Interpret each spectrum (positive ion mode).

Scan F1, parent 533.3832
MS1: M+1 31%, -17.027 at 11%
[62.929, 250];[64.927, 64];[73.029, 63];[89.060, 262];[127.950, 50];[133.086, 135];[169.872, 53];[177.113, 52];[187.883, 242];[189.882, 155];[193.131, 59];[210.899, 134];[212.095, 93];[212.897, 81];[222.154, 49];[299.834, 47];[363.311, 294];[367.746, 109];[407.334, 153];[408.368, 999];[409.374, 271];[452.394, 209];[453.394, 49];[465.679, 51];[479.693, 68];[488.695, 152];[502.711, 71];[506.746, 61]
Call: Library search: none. No confident formula. Fragments with one fitting formula: 133.086 C6H13O3+, 89.060 C4H9O2+, 73.029 C3H5O2+. tR 1640 s. Collision energy 53.

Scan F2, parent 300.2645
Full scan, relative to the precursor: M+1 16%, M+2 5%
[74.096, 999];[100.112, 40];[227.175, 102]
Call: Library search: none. Tentative formulas, best first: C16H34N3O2+, score 0.81. The first would be C16H33N3O2 as [M+H]+. Assuming C16H34N3O2+: assigned ions: 227.175 C12H23N2O2+, 100.112 C6H14N+, 74.096 C4H12N+. tR 1642 s. Collision energy 53.

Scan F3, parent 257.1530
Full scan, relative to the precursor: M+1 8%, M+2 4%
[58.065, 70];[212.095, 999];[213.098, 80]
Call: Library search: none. No confident formula. Losses from the precursor: C2H7N to 212.095. Fragments with one fitting formula: 58.065 C3H8N+. tR 1642 s. Collision energy 53.

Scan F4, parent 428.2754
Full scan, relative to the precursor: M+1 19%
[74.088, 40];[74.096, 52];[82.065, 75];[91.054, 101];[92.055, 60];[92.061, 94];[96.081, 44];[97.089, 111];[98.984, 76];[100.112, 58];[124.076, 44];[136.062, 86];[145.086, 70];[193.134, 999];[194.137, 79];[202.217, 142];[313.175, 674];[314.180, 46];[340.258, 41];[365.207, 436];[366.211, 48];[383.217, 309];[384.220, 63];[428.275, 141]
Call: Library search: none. No confident formula. Losses from the precursor: C2H7N to 383.217. Fragments with one fitting formula: 136.062 C5H6N5+, 100.112 C6H14N+, 91.054 C7H7+, 82.065 C5H8N+, 74.096 C4H12N+. tR 1643 s. Collision energy 53.

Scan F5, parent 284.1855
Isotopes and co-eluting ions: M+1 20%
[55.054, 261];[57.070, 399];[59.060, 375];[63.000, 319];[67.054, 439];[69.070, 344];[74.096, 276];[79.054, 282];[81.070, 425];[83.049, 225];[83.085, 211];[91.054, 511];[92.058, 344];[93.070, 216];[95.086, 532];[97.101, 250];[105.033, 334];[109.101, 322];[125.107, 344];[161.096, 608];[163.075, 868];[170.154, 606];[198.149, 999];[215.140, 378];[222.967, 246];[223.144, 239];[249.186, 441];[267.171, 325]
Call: Tentative composition C15H26NO4+. Estimated probability 0.90. tR 1646 s. Collision energy 53.
Annotated peaks: m/z 55.054 C4H7+; m/z 57.070 C4H9+; m/z 67.054 C5H7+; m/z 69.070 C5H9+; m/z 79.054 C6H7+; m/z 81.070 C6H9+; m/z 83.049 C5H7O+; m/z 83.085 C6H11+; m/z 91.054 C7H7+; m/z 93.070 C7H9+; m/z 95.086 C7H11+; m/z 97.101 C7H13+; m/z 105.033 C7H5O+; m/z 109.101 C8H13+; m/z 170.154 C10H20NO+; m/z 198.149 C11H20NO2+ (loss of C4H6O2)

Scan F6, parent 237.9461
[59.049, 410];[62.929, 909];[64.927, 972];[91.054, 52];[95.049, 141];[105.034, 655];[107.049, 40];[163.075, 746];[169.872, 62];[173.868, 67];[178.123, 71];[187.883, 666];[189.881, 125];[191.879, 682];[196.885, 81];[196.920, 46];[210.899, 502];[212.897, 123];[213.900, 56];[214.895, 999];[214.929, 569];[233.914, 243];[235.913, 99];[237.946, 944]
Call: Reads as inorganic or metal-containing ion. Estimated probability 0.80. The spectrum may be mixed. tR 1646 s. Collision energy 53.

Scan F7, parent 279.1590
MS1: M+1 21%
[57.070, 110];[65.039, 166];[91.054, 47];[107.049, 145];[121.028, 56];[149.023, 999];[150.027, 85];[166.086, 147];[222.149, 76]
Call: C16H23O4+; most likely C16H22O4 as [M+H]+. No structure assigned. Likely class: Benzene and substituted derivatives. Estimated probability 0.84. tR 1646 s. Collision energy 53.
Annotated peaks: m/z 57.070 C4H9+; m/z 65.039 C5H5+; m/z 91.054 C7H7+; m/z 107.049 C7H7O+; m/z 121.028 C7H5O2+; m/z 149.023 C8H5O3+
Possible structures for C16H22O4 [M+H]+ (probability): Dibutyl phthalate, CCCCOC(=O)c1ccccc1C(=O)OCCCC, p=28%; Octyl hydrogen phthalate, CCCCCCCCOC(=O)c1ccccc1C(=O)O, p=12%; 2-(2-methylheptoxycarbonyl)benzoic acid, CCCCCC(C)COC(=O)c1ccccc1C(=O)O, p=7%; Diisobutyl phthalate, CC(C)COC(=O)c1ccccc1C(=O)OCC(C)C, p=7%; Butyl isobutyl phthalate, CCCCOC(=O)c1ccccc1C(=O)OCC(C)C, p=7%; not listed, p=39%

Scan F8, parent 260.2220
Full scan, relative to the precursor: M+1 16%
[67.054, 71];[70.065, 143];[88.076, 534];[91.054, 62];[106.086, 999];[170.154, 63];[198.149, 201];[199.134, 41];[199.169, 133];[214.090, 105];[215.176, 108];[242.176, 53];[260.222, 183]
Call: Likely N,N-bis(2-hydroxyethyl)decanamide, CCCCCCCCCC(=O)N(CCO)CCO (C14H29NO3, [M+H]+). Likely class: Fatty Acyls. Estimated probability 0.74. tR 1646 s. Collision energy 53.
Annotated peaks: m/z 67.054 C5H7+; m/z 70.065 C4H8N+; m/z 88.076 C4H10NO+; m/z 91.054 C7H7+; m/z 106.086 C4H12NO2+ (*N(CCO)CCO); m/z 170.154 C10H20NO+ (loss of C4H10O2); m/z 198.149 C11H20NO2+ (loss of C3H10O); m/z 199.169 C12H23O2+ (loss of C2H7NO); m/z 260.222 precursor
Possible structures for C14H29NO3 [M+H]+ (probability): N,N-bis(2-hydroxyethyl)decanamide, CCCCCCCCCC(=O)N(CCO)CCO, p=74%; not listed, p=26%

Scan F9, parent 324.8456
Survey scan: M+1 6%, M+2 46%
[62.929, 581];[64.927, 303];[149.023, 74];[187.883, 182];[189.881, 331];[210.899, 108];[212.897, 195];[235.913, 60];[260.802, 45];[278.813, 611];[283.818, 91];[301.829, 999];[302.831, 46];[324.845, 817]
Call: Reads as inorganic or metal-containing ion. Estimated probability 0.80. tR 1647 s. Collision energy 53.

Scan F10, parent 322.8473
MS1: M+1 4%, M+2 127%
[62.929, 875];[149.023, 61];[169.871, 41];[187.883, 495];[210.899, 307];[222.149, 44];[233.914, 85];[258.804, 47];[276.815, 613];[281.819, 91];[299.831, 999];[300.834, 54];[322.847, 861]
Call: Reads as inorganic or metal-containing ion. Estimated probability 0.80. tR 1647 s. Collision energy 53.

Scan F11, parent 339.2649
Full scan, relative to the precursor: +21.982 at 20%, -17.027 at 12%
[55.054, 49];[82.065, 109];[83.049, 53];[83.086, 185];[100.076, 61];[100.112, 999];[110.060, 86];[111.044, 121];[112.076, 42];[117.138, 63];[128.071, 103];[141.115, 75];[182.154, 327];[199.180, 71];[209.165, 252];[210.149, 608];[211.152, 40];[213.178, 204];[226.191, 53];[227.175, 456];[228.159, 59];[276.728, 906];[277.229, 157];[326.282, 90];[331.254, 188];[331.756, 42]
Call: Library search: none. No confident formula. Fragments with one fitting formula: 128.071 C6H10NO2+, 117.138 C6H17N2+, 111.044 C6H7O2+, 110.060 C6H8NO+, 100.112 C6H14N+, 100.076 C5H10NO+, 83.086 C6H11+, 83.049 C5H7O+, 82.065 C5H8N+. tR 1647 s. Collision energy 53.

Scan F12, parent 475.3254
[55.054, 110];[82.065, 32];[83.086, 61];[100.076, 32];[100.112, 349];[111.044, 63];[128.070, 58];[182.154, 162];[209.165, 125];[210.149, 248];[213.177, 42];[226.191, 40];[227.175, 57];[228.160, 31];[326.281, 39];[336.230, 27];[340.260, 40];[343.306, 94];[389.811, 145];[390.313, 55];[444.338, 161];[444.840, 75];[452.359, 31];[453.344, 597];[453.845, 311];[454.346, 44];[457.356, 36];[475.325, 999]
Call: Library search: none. No confident formula. Fragments with one fitting formula: 128.070 C6H10NO2+, 111.044 C6H7O2+, 100.112 C6H14N+, 100.076 C5H10NO+, 83.086 C6H11+, 82.065 C5H8N+, 55.054 C4H7+. The spectrum may be mixed. tR 1648 s. Collision energy 53.

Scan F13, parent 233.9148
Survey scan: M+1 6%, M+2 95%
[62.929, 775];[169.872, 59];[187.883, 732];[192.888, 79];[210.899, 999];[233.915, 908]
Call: Reads as inorganic or metal-containing ion. Estimated probability 0.80. tR 1651 s. Collision energy 53.

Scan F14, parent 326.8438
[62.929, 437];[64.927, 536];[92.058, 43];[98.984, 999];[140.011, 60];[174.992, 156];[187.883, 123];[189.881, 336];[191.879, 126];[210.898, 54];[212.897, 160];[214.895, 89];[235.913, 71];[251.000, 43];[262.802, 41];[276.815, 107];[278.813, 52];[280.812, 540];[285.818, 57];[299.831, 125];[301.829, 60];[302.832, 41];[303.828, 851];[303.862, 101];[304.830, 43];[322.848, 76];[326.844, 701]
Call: Reads as inorganic or metal-containing ion. Estimated probability 0.80. The spectrum may be mixed. tR 1652 s. Collision energy 53.

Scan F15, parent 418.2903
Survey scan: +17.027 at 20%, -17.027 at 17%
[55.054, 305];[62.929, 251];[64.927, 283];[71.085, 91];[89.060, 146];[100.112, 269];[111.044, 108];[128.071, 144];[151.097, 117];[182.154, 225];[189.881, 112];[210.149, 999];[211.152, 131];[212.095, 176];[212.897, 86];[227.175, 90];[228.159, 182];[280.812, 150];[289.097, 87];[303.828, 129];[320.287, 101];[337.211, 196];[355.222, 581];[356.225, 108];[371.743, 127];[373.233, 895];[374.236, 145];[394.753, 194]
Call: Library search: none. No confident formula. Losses from the precursor: C2H7N to 373.233. Fragments with one fitting formula: 151.097 C6H15O4+, 128.071 C6H10NO2+, 111.044 C6H7O2+, 100.112 C6H14N+, 89.060 C4H9O2+, 71.085 C5H11+, 55.054 C4H7+. tR 1652 s. Collision energy 53.

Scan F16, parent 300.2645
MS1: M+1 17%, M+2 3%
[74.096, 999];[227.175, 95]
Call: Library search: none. Tentative formulas, best first: C16H34N3O2+, score 0.82. The first would be C16H33N3O2 as [M+H]+. Assuming C16H34N3O2+: assigned ions: 227.175 C12H23N2O2+, 74.096 C4H12N+. tR 1654 s. Collision energy 53.

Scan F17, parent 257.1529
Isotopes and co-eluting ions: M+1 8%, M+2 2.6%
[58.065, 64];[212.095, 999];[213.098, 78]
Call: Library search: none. No confident formula. Losses from the precursor: C2H7N to 212.095. Fragments with one fitting formula: 58.065 C3H8N+. tR 1655 s. Collision energy 53.

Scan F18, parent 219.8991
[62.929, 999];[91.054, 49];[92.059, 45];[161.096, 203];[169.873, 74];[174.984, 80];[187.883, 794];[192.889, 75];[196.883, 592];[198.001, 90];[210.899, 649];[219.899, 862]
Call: Reads as inorganic or metal-containing ion. Estimated probability 0.80. tR 1655 s. Collision energy 53.

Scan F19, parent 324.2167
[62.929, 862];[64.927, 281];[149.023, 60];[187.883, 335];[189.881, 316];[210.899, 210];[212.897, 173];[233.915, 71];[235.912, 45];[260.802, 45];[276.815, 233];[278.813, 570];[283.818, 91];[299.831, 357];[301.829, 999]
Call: Tentative composition C18H30NO4+. Much of the strong signal is not assigned to this ion. The spectrum may be mixed. tR 1655 s. Collision energy 53.

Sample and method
Mass spectrometer: Thermo Q Exactive Orbitrap
Run type: pooled QC
Method: MS/MS positive mode
Run details: chromatography: HILIC; SeQuant ZIC-pHILIC (150 x 4.2 mm, 5 um); material: Cultured cells
Study: Chemoresistant Cancer Cell Lines are Characterized by Migratory, Amino Acid Metabolism, Protein Catabolism and IFN1 Signalling Perturbations
